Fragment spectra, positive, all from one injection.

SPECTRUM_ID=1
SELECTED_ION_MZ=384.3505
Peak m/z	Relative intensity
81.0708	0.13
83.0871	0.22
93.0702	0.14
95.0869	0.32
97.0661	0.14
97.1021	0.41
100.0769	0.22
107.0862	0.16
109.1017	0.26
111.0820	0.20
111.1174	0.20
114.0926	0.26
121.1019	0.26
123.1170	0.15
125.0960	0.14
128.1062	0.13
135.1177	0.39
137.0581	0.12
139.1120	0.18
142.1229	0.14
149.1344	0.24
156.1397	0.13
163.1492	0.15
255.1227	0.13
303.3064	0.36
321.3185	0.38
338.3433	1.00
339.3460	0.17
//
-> Losses from the precursor: CH2O2 to 338.3433. Fragments with one fitting formula: 163.1492 C12H19+, 142.1229 C8H16NO+, 135.1177 C10H15+, 123.1170 C9H15+, 121.1019 C9H13+, 111.1174 C8H15+, 109.1017 C8H13+, 107.0862 C8H11+, 97.1021 C7H13+, 93.0702 C7H9+, 81.0708 C6H9+. RT = 8.5 min

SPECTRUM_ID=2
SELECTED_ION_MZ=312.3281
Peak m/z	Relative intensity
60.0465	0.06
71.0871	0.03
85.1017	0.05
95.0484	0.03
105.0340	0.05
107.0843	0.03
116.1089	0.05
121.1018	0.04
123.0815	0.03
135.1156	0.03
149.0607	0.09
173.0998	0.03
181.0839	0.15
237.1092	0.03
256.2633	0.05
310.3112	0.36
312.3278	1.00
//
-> Best ion formula, uncertain: C20H42NO+. RT = 9.0 min

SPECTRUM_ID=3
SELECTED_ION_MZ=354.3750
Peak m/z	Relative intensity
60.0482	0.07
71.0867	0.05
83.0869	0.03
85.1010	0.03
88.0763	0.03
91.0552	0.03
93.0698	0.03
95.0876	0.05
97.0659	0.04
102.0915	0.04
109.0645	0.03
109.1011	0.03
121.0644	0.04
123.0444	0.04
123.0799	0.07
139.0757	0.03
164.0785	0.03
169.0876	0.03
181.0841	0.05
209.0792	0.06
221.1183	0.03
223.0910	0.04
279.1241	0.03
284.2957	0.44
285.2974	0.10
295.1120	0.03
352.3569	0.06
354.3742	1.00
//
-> Composition C23H48NO+; not identified further. This scan alone may not settle the call. RT = 9.4 min

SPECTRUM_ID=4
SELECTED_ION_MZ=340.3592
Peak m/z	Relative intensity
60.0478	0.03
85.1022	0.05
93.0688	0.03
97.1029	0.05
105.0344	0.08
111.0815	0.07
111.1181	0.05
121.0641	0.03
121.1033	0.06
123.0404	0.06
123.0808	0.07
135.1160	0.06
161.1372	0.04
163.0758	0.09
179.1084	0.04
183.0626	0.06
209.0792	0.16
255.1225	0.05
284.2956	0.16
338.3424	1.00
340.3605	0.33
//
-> Likely formula C22H45NO ([M+H]+, ion C22H46NO+). RT = 9.4 min

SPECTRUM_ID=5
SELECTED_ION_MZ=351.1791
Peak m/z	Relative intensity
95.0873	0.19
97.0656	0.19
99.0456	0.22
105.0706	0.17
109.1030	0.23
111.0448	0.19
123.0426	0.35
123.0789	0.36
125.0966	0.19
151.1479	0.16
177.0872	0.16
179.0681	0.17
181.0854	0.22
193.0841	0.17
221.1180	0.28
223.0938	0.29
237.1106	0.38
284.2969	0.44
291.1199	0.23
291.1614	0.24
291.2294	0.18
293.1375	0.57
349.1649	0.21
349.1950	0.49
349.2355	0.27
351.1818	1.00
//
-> Best ion formula, uncertain: C19H27O6+. RT = 9.9 min

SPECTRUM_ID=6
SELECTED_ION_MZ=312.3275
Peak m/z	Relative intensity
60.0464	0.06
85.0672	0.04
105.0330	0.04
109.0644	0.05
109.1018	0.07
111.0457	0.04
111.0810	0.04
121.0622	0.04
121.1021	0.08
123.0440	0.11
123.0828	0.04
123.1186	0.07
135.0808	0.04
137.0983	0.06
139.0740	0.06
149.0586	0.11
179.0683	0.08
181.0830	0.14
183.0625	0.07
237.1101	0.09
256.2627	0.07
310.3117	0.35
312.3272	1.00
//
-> Best ion formula, uncertain: C20H42NO+. This scan alone may not settle the call. RT = 10.0 min

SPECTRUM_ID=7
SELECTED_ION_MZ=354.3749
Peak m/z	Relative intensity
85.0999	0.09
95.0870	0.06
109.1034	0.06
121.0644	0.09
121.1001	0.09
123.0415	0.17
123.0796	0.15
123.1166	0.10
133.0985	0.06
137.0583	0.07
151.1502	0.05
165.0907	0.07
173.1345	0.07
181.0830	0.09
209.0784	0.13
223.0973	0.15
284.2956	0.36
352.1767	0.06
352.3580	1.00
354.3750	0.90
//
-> Best ion formula, uncertain: C23H48NO+. RT = 10.0 min

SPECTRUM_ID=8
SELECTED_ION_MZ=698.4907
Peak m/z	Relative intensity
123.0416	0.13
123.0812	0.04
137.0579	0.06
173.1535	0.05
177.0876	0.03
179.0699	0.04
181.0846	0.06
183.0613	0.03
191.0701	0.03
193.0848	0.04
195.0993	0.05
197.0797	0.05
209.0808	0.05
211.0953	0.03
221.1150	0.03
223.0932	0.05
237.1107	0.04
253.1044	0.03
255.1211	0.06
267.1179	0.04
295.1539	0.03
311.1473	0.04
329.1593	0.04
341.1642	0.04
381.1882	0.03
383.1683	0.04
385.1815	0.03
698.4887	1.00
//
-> Fragments with one fitting formula: 123.0812 C8H11O+. RT = 10.1 min

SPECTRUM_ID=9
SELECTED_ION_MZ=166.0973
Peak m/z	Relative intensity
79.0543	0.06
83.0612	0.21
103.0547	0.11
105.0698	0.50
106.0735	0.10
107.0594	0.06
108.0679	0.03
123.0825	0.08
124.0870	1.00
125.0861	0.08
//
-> Best ion formula, uncertain: C8H12N3O+. RT = 10.2 min.
Peaks: 79.0543 C6H7+ loss of C2H5N3O; 83.0612 C4H7N2+ loss of C4H5NO; 107.0594 C6H7N2+ loss of C2H5NO; 124.0870 C6H10N3+ loss of C2H2O

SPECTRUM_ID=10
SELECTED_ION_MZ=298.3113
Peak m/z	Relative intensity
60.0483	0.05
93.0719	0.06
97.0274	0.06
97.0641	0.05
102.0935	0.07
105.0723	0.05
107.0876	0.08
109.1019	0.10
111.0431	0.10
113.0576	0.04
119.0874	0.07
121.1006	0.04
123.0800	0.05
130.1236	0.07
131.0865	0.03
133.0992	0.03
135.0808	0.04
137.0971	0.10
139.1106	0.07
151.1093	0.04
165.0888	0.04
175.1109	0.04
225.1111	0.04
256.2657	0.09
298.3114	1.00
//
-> Composition C19H40NO+; not identified further. This scan alone may not settle the call. RT = 10.2 min

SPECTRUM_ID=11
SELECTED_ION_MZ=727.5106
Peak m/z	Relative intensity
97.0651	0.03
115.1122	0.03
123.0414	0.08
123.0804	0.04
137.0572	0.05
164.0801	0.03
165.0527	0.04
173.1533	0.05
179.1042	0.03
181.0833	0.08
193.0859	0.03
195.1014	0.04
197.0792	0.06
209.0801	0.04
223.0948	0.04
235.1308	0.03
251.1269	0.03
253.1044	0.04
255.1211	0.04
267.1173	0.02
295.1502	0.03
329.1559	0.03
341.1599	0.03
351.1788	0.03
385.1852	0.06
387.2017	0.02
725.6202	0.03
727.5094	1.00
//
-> Fragments with one fitting formula: 115.1122 C7H15O+, 97.0651 C6H9O+. RT = 10.3 min

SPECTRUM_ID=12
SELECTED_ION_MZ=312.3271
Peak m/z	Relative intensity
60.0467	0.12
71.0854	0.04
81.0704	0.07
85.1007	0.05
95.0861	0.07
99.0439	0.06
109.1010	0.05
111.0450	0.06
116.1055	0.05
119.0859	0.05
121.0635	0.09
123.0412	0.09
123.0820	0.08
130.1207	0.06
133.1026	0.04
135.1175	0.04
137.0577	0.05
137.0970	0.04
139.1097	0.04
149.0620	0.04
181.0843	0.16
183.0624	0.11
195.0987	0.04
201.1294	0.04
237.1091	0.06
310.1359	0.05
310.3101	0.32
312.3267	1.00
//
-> Best ion formula, uncertain: C20H42NO+. RT = 10.5 min

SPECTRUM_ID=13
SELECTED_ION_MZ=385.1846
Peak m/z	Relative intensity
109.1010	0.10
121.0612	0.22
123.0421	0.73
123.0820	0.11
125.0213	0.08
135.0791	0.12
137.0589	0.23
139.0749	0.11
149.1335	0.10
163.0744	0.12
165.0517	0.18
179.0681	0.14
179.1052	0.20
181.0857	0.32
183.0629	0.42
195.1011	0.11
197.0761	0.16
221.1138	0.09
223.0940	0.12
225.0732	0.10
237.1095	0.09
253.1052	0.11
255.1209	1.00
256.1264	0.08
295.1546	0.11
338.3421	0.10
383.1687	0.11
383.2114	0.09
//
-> Best ion formula, uncertain: C17H30NaO8+. RT = 10.8 min.
Peaks: 109.1010 C8H13+; 125.0213 C4H6NaO3+; 137.0589 C8H9O2+; 139.0749 C8H11O2+; 149.1335 C11H17+; 163.0744 C10H11O2+; 165.0517 C7H10NaO3+; 179.0681 C8H12NaO3+; 179.1052 C9H16NaO2+; 181.0857 C10H13O3+; 183.0629 C7H12NaO4+; 195.1011 C11H15O3+; 221.1138 C11H18NaO3+; 223.0940 C10H16NaO4+; 225.0732 C9H14NaO5+; 237.1095 C11H18NaO4+; 253.1052 C11H18NaO5+; 255.1209 C11H20NaO5+; 295.1546 C16H23O5+ loss of CH7NaO3

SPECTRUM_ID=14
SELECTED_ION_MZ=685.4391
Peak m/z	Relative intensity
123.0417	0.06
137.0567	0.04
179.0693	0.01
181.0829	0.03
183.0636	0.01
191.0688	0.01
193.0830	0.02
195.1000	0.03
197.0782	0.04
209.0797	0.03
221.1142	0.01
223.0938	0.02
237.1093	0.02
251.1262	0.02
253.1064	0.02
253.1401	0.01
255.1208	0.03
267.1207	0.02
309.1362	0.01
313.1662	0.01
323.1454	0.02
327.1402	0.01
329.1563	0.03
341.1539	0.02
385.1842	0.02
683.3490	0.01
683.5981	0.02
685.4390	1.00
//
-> Best ion formula, uncertain: C42H63NaO4P+. This ion alone may not settle the call. RT = 11.1 min

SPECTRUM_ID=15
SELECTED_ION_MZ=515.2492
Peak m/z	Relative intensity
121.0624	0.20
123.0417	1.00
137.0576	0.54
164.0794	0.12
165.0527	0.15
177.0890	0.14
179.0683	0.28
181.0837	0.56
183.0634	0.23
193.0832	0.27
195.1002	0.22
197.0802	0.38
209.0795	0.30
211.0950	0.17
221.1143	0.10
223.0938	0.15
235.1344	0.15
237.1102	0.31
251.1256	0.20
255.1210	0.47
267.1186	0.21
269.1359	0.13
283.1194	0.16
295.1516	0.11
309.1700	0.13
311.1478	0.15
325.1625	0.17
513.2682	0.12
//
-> Best ion formula, uncertain: C21H35N6O9+. The call may need more than this one scan. RT = 11.4 min.
Peaks: 121.0624 C6H7N3+•; 177.0890 C7H9N6+; 179.0683 C6H7N6O+; 181.0837 C6H9N6O+; 193.0832 C7H9N6O+; 197.0802 C10H13O4+; 235.1344 C14H19O3+; 237.1102 C9H13N6O2+; 251.1256 C10H15N6O2+

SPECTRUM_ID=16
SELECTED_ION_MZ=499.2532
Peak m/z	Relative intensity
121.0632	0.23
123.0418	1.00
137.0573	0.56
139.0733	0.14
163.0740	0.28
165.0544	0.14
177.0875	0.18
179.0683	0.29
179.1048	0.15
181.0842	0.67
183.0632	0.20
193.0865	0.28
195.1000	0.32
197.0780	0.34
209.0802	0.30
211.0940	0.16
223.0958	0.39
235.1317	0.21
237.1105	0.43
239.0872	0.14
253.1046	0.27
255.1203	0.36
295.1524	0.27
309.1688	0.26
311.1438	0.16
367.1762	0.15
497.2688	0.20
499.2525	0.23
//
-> Tentative formulas, best first: C23H40NaO10+, score 0.09. RT = 11.9 min

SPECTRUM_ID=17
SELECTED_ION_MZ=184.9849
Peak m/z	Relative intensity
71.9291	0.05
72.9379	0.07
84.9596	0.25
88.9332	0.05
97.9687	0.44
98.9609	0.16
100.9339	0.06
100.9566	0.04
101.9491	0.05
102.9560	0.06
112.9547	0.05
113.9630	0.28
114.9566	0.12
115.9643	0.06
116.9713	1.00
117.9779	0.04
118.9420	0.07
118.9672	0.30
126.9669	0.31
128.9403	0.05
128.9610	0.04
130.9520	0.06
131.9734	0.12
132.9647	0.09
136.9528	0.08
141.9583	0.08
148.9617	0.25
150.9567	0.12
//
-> Likely inorganic or metal-containing ion. RT = 12.2 min

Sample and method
Sample origin: Homo sapiens
Mass spectrometer: maXis
Preparation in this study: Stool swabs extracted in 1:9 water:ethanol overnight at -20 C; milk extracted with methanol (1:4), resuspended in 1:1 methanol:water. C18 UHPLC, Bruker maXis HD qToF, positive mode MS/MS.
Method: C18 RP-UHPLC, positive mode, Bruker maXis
Material: milk feed
Clinical group: preterm infant
Title: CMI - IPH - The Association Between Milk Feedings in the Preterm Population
